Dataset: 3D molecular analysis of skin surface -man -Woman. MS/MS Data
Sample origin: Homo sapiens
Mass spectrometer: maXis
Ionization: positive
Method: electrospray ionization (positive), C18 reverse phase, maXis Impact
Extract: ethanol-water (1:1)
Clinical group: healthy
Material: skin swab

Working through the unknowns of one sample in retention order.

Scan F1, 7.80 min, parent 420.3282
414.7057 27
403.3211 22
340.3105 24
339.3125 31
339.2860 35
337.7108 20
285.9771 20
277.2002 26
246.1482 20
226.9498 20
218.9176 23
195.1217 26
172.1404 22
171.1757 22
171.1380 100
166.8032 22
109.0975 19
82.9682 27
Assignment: Tentative composition C22H46NO6+. A better scan would help confirm this.

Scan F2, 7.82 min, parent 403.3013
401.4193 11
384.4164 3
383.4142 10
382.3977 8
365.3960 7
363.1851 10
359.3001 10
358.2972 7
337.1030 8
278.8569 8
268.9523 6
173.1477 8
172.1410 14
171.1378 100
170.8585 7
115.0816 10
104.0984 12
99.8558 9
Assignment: Tentative composition C22H43O6+. This ion alone may not settle the call.
Assigned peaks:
- m/z 171.1378 C10H19O2+

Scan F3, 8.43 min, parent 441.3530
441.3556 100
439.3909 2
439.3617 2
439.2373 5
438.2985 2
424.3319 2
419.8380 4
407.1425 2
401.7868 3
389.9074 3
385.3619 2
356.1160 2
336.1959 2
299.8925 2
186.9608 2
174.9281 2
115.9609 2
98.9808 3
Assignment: Tentative composition C24H50NaO5+. This ion alone may not settle the call.
